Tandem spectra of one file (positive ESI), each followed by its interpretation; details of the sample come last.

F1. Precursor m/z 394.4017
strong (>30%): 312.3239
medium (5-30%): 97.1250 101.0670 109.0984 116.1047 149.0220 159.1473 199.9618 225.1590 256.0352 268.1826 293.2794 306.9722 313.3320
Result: Ion C26H52NO+, likely [M+H]+ of C26H51NO; structure open. This scan alone may not settle the call. RT 539 s.
Chance of each structure for C26H51NO [M+H]+: CCCCCCCCCCCCCCCCCCCC(=O)NC1CCCCC1 (in silico): 0.11 | something else: 0.89
Peaks: m/z 312.3239 C20H42NO+ loss of C6H10

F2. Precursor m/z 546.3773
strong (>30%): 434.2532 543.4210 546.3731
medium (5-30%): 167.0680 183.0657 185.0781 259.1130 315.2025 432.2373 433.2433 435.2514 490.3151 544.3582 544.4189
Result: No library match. No confident formula. Neutral losses: C4H8 to 490.3151. RT 492 s.

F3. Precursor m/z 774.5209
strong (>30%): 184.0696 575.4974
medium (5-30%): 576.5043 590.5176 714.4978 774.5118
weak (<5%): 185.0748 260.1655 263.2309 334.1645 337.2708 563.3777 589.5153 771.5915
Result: Ion formula probably C41H77NO10P+. This scan alone may not settle the call. RT 522 s.

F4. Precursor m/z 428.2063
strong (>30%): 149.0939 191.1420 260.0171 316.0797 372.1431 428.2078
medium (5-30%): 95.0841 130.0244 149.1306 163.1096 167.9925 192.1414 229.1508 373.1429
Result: Ion formula probably C25H34NOS2+. This scan alone may not settle the call. RT 517 s.

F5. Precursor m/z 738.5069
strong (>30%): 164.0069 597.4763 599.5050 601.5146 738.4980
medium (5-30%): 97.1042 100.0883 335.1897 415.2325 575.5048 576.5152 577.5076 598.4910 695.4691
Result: A weak lead: PE 34:2, C39H74NO8P, [M+Na]+. This scan alone may not settle the call. RT 477 s.
Peaks: m/z 738.4980 precursor | m/z 601.5146 C37H70NaO4+ loss of C2H4NO4P | m/z 598.4910 C33H70NNaO4P+ loss of C6H4O4 | m/z 164.0069 C6H5NaO4+•

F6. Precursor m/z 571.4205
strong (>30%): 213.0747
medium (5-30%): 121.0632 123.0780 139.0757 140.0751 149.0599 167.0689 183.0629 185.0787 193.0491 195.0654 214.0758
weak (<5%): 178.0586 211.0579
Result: [M+H]+ of C32H58O8; best candidate, uncertain: tris(2-ethylhexyl) 2-acetyloxypropane-1,2,3-tricarboxylate, CCCCC(CC)COC(=O)CC(CC(=O)OCC(CC)CCCC)(OC(C)=O)C(=O)OCC(CC)CCCC. Another ion of the same compound would help confirm this. RT 523 s.
Peaks: m/z 213.0747 C10H13O5+ | m/z 195.0654 C10H11O4+ | m/z 193.0491 C10H9O4+ | m/z 149.0599 C9H9O2+ | m/z 139.0757 C8H11O2+

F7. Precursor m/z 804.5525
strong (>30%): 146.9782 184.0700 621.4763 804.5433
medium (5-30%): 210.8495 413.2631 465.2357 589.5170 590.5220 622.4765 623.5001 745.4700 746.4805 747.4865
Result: Ion formula probably C44H80NNaO8P+. Class: Glycerophospholipids. RT 516 s.
Peaks: m/z 804.5433 precursor | m/z 747.4865 C40H71NNaO8P+• | m/z 746.4805 C41H72NaO8P+•

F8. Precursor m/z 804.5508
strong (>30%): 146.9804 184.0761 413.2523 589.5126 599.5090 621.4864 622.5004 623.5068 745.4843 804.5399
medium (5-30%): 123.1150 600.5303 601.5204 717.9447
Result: Ion formula probably C46H79NO8P+. Class: Glycerophospholipids. RT 515 s.
Peaks: m/z 745.4843 C43H70O8P+ loss of C3H9N | m/z 601.5204 C39H69O4+ | m/z 184.0761 C12H10NO+

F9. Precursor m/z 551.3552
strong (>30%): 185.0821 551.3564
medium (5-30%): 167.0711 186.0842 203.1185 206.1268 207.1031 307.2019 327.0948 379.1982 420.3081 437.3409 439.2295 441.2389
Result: Ion formula probably C29H52NaO8+. This scan alone may not settle the call. RT 486 s.

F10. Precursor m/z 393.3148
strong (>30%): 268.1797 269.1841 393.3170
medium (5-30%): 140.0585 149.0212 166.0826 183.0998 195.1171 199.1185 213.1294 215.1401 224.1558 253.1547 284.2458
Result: Ion formula probably C28H41O+. RT 542 s.

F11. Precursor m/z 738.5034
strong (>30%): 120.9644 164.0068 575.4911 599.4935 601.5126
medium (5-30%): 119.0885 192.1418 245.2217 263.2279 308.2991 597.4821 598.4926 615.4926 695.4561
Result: Ion C39H74NNaO8P+, likely [M+Na]+ of C39H74NO8P; structure open. Class: Glycerophospholipids. RT 488 s.
Peaks: m/z 597.4821 C37H66NaO4+ loss of C2H8NO4P

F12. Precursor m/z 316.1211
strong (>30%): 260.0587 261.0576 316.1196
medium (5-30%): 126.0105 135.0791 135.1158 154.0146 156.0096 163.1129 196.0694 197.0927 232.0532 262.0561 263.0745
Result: [M+H]+ of C17H18ClN3O; best candidate, uncertain: Bumetrizole, Cc1cc(-n2nc3ccc(Cl)cc3n2)c(O)c(C(C)(C)C)c1. RT 495 s.
Chance of each structure for C17H18ClN3O [M+H]+: Bumetrizole, Cc1cc(-n2nc3ccc(Cl)cc3n2)c(O)c(C(C)(C)C)c1: 0.61 | something else: 0.39
Peaks: m/z 316.1196 precursor | m/z 260.0587 C13H11ClN3O+ loss of C4H8 | m/z 232.0532 C13H11ClNO+ loss of C4H8N2 | m/z 163.1129 C11H15O+ loss of C6H4ClN3 | m/z 156.0096 C6H5ClN2O+• | m/z 135.1158 C10H15+ loss of C7H4ClN3O | m/z 126.0105 C6H5ClN+ loss of C11H14N2O

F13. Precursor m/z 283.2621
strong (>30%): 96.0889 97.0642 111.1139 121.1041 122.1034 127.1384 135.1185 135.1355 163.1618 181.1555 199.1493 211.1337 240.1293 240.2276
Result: Ion formula probably C18H35O2+. Much of the strong signal is not assigned to this ion. RT 471 s.

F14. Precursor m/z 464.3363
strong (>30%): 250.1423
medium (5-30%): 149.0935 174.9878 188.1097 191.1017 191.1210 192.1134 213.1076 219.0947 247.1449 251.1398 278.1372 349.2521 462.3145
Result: Ion formula probably C27H46NO5+. This scan alone may not settle the call. RT 479 s.
Peaks: m/z 349.2521 C25H33O+ loss of C2H13NO4 | m/z 278.1372 C15H20NO4+ loss of C12H26O | m/z 250.1423 C14H20NO3+ | m/z 192.1134 C12H16O2+•

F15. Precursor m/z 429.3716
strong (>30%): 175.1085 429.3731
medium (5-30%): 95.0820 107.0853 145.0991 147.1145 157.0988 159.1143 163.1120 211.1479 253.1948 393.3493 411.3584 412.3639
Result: Composition C29H49O2+; not identified further. RT 518 s.

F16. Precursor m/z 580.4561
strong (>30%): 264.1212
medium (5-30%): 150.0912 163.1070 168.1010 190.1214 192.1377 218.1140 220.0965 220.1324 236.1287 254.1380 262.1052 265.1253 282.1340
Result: Ion formula probably C34H62NO6+. Another ion of the same compound would help confirm this. RT 533 s.
Peaks: m/z 282.1340 C14H20NO5+ | m/z 264.1212 C14H18NO4+ | m/z 254.1380 C13H20NO4+ | m/z 236.1287 C13H18NO3+ | m/z 220.1324 C13H18NO2+ | m/z 220.0965 C12H14NO3+ | m/z 192.1377 C12H18NO+ | m/z 190.1214 C12H16NO+ | m/z 168.1010 C9H14NO2+ | m/z 150.0912 C9H12NO+

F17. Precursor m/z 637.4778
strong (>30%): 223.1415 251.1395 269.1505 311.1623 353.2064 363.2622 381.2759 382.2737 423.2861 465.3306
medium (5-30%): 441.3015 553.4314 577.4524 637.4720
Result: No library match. Ranked ion formulas (unconfirmed): C36H65N2O7+ (score 0.25, explains 88%). RT 518 s.

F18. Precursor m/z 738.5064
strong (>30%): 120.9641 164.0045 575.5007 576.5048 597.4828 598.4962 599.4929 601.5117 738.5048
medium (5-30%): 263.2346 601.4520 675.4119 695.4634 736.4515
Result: A weak lead: PE 36:5, C41H72NO8P, [M+H]+. RT 479 s.
Peaks: m/z 738.5048 precursor | m/z 695.4634 C39H68O8P+ loss of C2H5N | m/z 598.4962 C35H69NO4P+ loss of C6H4O4 | m/z 575.5007 C37H67O4+ loss of C4H6NO4P

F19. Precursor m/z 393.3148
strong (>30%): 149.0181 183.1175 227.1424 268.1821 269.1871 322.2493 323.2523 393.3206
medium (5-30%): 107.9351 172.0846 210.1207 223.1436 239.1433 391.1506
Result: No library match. No confident formula. RT 543 s.

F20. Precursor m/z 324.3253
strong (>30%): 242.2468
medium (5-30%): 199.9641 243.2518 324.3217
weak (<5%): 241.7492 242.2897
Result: Ion C21H42NO+, likely [M+H]+ of C21H41NO; structure open. This scan alone may not settle the call. RT 479 s.
Chance of each structure for C21H41NO [M+H]+: CCCCCCCCCCCCCCC(=O)NC1CCCCC1 (in silico): 0.20 | something else: 0.80
Peaks: m/z 242.2468 C15H32NO+ loss of C6H10

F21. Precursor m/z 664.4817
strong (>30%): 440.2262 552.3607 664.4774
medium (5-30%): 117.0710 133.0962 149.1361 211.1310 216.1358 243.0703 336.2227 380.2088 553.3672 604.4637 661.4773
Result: Ion formula probably C38H66NO8+. This scan alone may not settle the call. RT 546 s.

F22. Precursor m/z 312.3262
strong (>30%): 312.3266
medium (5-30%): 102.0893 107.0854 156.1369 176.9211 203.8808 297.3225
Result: Composition C20H42NO+; not identified further. This scan alone may not settle the call. RT 505 s.

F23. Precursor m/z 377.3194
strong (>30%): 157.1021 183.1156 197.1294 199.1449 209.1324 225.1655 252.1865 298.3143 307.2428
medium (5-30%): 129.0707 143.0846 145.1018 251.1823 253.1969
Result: Ion formula probably C28H41+. Class: Steroids and steroid derivatives. RT 538 s.
Chance of each structure for C28H44O2 [M+H-2H2O]+: 1alpha-hydroxyvitamin D2, C=C1C(=CC=C2CCCC3(C)C2CCC3C(C)C=CC(C)C(C)C)CC(O)CC1O: 0.49 | something else: 0.51
Peaks: m/z 307.2428 C23H31+ loss of C5H10 | m/z 253.1969 C19H25+ loss of C9H16 | m/z 252.1865 C19H24+• | m/z 225.1655 C17H21+ loss of C11H20 | m/z 209.1324 C16H17+ loss of C12H24 | m/z 183.1156 C14H15+ loss of C14H26 | m/z 157.1021 C12H13+ | m/z 145.1018 C11H13+ | m/z 143.0846 C11H11+ | m/z 129.0707 C10H9+

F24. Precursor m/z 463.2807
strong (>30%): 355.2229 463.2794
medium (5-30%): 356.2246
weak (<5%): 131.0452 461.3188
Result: Ion C28H40NaO4+, likely [M+Na]+ of C28H40O4; structure open. RT 467 s.
Chance of each structure for C28H40O4 [M+Na]+: Jiangxienone, CC(C)C(C)C=CC(C)C1CCC2C(=CC(=O)OC3(C)CCC=CC3=O)C(=O)CCC21C: 0.48 | something else: 0.52
Peaks: m/z 463.2794 precursor | m/z 355.2229 C21H32NaO3+ loss of C7H8O

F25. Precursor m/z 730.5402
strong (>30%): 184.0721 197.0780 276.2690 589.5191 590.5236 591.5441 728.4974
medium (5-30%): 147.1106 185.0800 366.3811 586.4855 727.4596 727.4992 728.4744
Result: Ion formula probably C40H77NO8P+. Class: Glycerophospholipids. RT 537 s.
Peaks: m/z 590.5236 C34H73NO4P+ loss of C6H4O4 | m/z 589.5191 C38H69O4+ loss of C2H8NO4P | m/z 586.4855 C37H64NO4+ loss of C3H13O4P | m/z 276.2690 C19H34N+ | m/z 185.0800 C9H13O4+ | m/z 184.0721 C5H15NO4P+

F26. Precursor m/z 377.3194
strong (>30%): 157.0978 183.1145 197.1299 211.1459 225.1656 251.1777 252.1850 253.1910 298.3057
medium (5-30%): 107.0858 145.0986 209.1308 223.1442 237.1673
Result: Ion formula probably C28H41+. Much of the strong signal is not assigned to this ion. RT 539 s.

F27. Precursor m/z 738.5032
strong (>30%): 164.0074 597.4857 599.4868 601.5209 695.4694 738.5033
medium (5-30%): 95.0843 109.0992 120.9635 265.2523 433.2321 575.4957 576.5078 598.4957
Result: Ion C39H74NNaO8P+, likely [M+Na]+ of C39H74NO8P; structure open. RT 480 s.
Peaks: m/z 738.5033 precursor | m/z 597.4857 C37H66NaO4+ loss of C2H8NO4P | m/z 164.0074 C2H8NNaO4P+

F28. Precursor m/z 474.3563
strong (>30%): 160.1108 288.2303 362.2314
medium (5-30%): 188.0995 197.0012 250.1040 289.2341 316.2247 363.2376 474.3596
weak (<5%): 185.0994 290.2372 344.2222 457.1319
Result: Ion formula probably C29H48NO4+. Class: Piperidines. RT 532 s.
Peaks: m/z 474.3596 precursor | m/z 362.2314 C21H32NO4+ loss of C8H16 | m/z 344.2222 C21H30NO3+ loss of C8H18O

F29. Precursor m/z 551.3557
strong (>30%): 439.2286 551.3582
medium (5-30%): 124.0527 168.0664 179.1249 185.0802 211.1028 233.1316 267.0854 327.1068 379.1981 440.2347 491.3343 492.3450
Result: Ion C29H52NaO8+, likely [M+Na]+ of C29H52O8; structure open. This scan alone may not settle the call. RT 486 s.
Peaks: m/z 551.3582 precursor | m/z 491.3343 C27H48NaO6+ loss of C2H4O2 | m/z 439.2286 C21H36NaO8+ loss of C8H16 | m/z 327.1068 C13H20NaO8+ | m/z 185.0802 C9H13O4+ | m/z 124.0527 C7H8O2+•

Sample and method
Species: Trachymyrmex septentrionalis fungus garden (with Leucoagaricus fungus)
Instrument: maXis
This injection: latitude and longitude as deposited: 33.08 N, 81.77 W; method: UPLC C18 reversed phase, maXis Q-TOF, ESI positive; health: healthy; extract: dichloromethane-methanol 2:1; setting: Georgia (colony collection site); material: fungus garden
Project: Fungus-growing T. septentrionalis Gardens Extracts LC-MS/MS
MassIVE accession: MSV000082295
